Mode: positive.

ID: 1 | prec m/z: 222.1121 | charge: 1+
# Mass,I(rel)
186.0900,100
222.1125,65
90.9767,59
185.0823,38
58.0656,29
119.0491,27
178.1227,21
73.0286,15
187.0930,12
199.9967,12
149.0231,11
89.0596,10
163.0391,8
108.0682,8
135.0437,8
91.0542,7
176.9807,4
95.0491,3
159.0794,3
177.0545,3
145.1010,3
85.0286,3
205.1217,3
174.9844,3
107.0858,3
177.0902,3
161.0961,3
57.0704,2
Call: Ion formula probably C12H16NO3+. Eluted at 66 s.

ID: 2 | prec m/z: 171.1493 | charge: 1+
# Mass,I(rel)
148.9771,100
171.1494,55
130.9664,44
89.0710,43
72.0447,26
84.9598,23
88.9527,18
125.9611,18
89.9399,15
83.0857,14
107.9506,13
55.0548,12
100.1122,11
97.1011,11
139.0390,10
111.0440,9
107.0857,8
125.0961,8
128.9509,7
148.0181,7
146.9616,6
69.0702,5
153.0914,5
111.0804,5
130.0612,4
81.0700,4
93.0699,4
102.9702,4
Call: Ion formula probably C9H19N2O+. Some main peaks are unassigned, so the spectrum may be mixed. Eluted at 49 s.

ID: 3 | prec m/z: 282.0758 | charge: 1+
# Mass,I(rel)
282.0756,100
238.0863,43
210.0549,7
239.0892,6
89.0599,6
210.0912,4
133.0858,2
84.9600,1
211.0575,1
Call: Ion formula probably C16H12NO4+. Confidence 0.63. Eluted at 54 s.
Fragment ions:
- m/z 210.0549 C13H8NO2+ (loss of C3H4O2)
- m/z 210.0912 C14H12NO+ (loss of C2O3)
- m/z 238.0863 C15H12NO2+ (loss of CO2)
- m/z 282.0756 precursor

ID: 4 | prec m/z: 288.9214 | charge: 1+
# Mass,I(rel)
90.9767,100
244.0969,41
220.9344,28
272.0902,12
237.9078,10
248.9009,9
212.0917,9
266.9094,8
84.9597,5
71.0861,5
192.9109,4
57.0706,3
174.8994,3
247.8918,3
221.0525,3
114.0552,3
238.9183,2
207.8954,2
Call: Reads as inorganic or metal-containing ion. A better scan would help confirm this. Confidence 0.76. Eluted at 58 s.

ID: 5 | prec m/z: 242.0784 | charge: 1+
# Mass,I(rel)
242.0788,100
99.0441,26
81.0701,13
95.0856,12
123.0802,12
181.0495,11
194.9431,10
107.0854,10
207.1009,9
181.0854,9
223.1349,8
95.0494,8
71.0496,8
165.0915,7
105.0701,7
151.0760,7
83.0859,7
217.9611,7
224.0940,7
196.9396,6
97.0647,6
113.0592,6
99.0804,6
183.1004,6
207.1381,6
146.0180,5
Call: Ion formula probably C12H13NNaO3+. Another ion of the same compound would help confirm this. Confidence 0.86. Eluted at 64 s.
Fragment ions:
- m/z 71.0496 C4H7O+
- m/z 81.0701 C6H9+
- m/z 83.0859 C6H11+
- m/z 95.0494 C6H7O+
- m/z 95.0856 C7H11+
- m/z 97.0647 C6H9O+
- m/z 99.0441 C5H7O2+
- m/z 99.0804 C6H11O+
- m/z 105.0701 C8H9+
- m/z 107.0854 C8H11+
- m/z 113.0592 C6H9O2+
- m/z 123.0802 C8H11O+
- m/z 151.0760 C9H11O2+ (loss of C3H2NNaO)
- m/z 165.0915 C10H13O2+ (loss of C2NNaO)
- m/z 181.0495 C10H8NNaO+•
- m/z 242.0788 precursor

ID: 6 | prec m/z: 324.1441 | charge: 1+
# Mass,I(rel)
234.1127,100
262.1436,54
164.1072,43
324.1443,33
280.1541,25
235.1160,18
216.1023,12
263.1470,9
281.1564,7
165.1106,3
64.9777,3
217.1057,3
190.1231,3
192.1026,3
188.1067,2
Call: Ion formula probably C16H22NO6+. Confidence 0.63. Eluted at 51 s.
Fragment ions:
- m/z 164.1072 C10H14NO+
- m/z 216.1023 C13H14NO2+
- m/z 234.1127 C13H16NO3+ (loss of C3H6O3)
- m/z 262.1436 C15H20NO3+ (loss of CH2O3)
- m/z 280.1541 C15H22NO4+ (loss of CO2)
- m/z 324.1443 precursor

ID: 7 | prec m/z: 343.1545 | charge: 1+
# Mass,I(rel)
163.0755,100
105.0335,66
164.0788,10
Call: [M+H]+ of C20H22O5; best candidate, uncertain: Di(propylene glycol) dibenzoate, CC(COCC(C)OC(=O)c1ccccc1)OC(=O)c1ccccc1. Likely class: Benzene and substituted derivatives. Confidence 0.61. Eluted at 52 s.
Fragment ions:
- m/z 105.0335 C7H5O+
- m/z 163.0755 C10H11O2+
Ranked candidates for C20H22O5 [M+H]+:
- 61% Di(propylene glycol) dibenzoate, CC(COCC(C)OC(=O)c1ccccc1)OC(=O)c1ccccc1
- 11% 2-(2-benzoyloxypropoxy)propyl benzoate, CC(COC(=O)c1ccccc1)OCC(C)OC(=O)c1ccccc1
- 10% 3-(3-benzoyloxypropoxy)propyl benzoate, O=C(OCCCOCCCOC(=O)c1ccccc1)c1ccccc1
- 9% 2-(1-benzoyloxypropan-2-yloxy)propyl benzoate, CC(COC(=O)c1ccccc1)OC(C)COC(=O)c1ccccc1
- 9% not listed

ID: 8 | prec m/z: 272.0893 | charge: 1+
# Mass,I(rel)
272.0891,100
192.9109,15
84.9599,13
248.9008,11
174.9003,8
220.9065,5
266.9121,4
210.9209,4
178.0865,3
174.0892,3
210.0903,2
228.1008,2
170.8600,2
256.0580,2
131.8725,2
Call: Reads as inorganic or metal-containing ion. Confidence 0.80. Eluted at 59 s.

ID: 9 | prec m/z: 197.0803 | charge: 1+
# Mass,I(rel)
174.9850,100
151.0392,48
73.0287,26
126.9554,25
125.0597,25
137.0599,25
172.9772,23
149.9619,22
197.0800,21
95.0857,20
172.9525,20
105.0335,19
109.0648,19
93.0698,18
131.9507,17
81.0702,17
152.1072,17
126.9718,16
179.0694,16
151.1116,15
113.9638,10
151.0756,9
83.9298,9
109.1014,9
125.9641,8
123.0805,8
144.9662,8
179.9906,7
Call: Ion formula C10H13O4+; adduct and structure open. Eluted at 50 s.

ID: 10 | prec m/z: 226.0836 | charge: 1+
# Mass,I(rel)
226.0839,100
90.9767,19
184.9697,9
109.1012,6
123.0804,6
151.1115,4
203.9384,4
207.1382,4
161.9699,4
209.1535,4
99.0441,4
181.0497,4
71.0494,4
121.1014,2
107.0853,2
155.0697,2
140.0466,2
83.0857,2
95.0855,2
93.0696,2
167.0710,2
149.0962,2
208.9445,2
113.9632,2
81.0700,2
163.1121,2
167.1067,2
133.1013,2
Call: Ion formula probably C12H13NNaO2+. Another ion of the same compound would help confirm this. Eluted at 60 s.

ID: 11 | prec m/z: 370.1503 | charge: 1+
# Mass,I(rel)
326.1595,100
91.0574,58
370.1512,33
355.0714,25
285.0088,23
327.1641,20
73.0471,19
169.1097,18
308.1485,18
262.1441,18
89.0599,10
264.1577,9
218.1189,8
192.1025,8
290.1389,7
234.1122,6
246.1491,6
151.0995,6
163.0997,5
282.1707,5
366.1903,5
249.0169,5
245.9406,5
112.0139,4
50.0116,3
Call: Losses from the precursor: CO2 to 326.1595. Low-mass fragments fit 89.0599 C4H9O2+. No formula scored well. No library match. Eluted at 59 s.

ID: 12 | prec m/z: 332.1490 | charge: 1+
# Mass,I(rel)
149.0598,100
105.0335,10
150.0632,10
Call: Likely Diethylene glycol dibenzoate, O=C(OCCOCCOC(=O)c1ccccc1)c1ccccc1 or a close isomer (C18H18O5, [M+NH4]+). Likely class: Benzene and substituted derivatives. Confidence 0.89. Eluted at 59 s.
Fragment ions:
- m/z 105.0335 C7H5O+
- m/z 149.0598 C9H9O2+
Ranked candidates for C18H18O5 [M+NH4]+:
- 49% Diethylene glycol dibenzoate, O=C(OCCOCCOC(=O)c1ccccc1)c1ccccc1
- 51% not listed

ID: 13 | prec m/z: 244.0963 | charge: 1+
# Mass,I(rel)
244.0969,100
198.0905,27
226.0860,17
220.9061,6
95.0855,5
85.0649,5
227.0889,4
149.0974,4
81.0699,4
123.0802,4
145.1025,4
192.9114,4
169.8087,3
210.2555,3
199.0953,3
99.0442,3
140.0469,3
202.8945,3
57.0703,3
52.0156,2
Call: C14H14NO3+; most likely C14H13NO3 as [M+H]+. No structure assigned. Confidence 0.77. Eluted at 54 s.
Fragment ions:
- m/z 57.0703 C4H9+
- m/z 81.0699 C6H9+
- m/z 85.0649 C5H9O+
- m/z 99.0442 C5H7O2+
- m/z 123.0802 C8H11O+
- m/z 140.0469 C7H8O3+•
- m/z 198.0905 C13H12NO+ (loss of CH2O2)
- m/z 226.0860 C14H12NO2+ (loss of H2O)
- m/z 244.0969 precursor

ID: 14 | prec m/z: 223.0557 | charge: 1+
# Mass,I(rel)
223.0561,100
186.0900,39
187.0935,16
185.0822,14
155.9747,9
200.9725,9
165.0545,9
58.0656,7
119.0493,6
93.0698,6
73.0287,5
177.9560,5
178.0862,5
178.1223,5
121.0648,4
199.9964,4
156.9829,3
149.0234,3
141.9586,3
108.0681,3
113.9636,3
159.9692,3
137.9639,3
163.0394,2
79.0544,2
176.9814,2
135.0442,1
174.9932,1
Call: Low-mass fragments fit 93.0698 C7H9+, 58.0656 C3H8N+. No formula scored well. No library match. Eluted at 61 s.

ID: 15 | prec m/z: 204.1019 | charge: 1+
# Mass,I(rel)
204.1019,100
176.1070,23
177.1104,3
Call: Ion formula probably C12H14NO2+. Confidence 0.87. Eluted at 65 s.
Fragment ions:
- m/z 176.1070 C11H14NO+ (loss of CO)
- m/z 204.1019 precursor

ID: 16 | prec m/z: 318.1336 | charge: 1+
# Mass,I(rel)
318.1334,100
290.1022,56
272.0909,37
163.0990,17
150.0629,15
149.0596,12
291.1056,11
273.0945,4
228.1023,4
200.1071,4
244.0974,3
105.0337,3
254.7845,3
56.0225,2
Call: C17H20NO5+; most likely C17H19NO5 as [M+H]+. No structure assigned. Confidence 0.86. Eluted at 57 s.
Fragment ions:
- m/z 105.0337 C7H5O+
- m/z 149.0596 C9H9O2+
- m/z 163.0990 C10H13NO+•
- m/z 200.1071 C13H14NO+
- m/z 228.1023 C14H14NO2+ (loss of C3H6O3)
- m/z 244.0974 C14H14NO3+ (loss of C3H6O2)
- m/z 272.0909 C15H14NO4+ (loss of C2H6O)
- m/z 290.1022 C15H16NO5+ (loss of C2H4)
- m/z 318.1334 precursor

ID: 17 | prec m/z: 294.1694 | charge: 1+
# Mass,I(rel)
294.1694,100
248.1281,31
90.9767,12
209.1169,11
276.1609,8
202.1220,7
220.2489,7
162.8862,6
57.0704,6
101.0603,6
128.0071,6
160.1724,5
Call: Ion formula probably C16H24NO4+. Confidence 0.52. Eluted at 58 s.
Fragment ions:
- m/z 57.0704 C4H9+
- m/z 101.0603 C5H9O2+
- m/z 202.1220 C13H16NO+ (loss of C3H8O3)
- m/z 209.1169 C12H17O3+ (loss of C4H7NO)
- m/z 248.1281 C14H18NO3+ (loss of C2H6O)
- m/z 276.1609 C16H22NO3+ (loss of H2O)
- m/z 294.1694 precursor

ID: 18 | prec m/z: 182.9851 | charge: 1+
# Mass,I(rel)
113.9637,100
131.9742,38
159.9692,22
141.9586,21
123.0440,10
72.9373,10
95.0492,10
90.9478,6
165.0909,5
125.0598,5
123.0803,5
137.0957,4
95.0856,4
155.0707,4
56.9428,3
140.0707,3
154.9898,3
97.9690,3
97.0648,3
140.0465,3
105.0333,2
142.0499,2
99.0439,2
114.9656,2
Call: Reads as inorganic or metal-containing ion. Confidence 0.80. Eluted at 66 s.

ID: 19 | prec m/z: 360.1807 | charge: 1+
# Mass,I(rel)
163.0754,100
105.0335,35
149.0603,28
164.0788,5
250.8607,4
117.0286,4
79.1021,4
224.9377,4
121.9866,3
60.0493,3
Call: [M+NH4]+ of C20H22O5; best candidate, uncertain: Di(propylene glycol) dibenzoate, CC(COCC(C)OC(=O)c1ccccc1)OC(=O)c1ccccc1. Likely class: Benzene and substituted derivatives. Confidence 0.61. Eluted at 56 s.
Fragment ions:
- m/z 105.0335 C7H5O+
- m/z 149.0603 C9H9O2+
- m/z 163.0754 C10H11O2+
Ranked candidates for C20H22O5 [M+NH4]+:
- 61% Di(propylene glycol) dibenzoate, CC(COCC(C)OC(=O)c1ccccc1)OC(=O)c1ccccc1
- 14% 2-(2-benzoyloxypropoxy)propyl benzoate, CC(COC(=O)c1ccccc1)OCC(C)OC(=O)c1ccccc1
- 6% 2-(1-benzoyloxypropan-2-yloxy)propyl benzoate, CC(COC(=O)c1ccccc1)OC(C)COC(=O)c1ccccc1
- 4% 3-(3-benzoyloxypropoxy)propyl benzoate, O=C(OCCCOCCCOC(=O)c1ccccc1)c1ccccc1
- 15% not listed

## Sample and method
Organism: Homo sapiens
Acquired on: Q Exactive
Method: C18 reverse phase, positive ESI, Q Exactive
Extract: ethanol-water (9:1)
MassIVE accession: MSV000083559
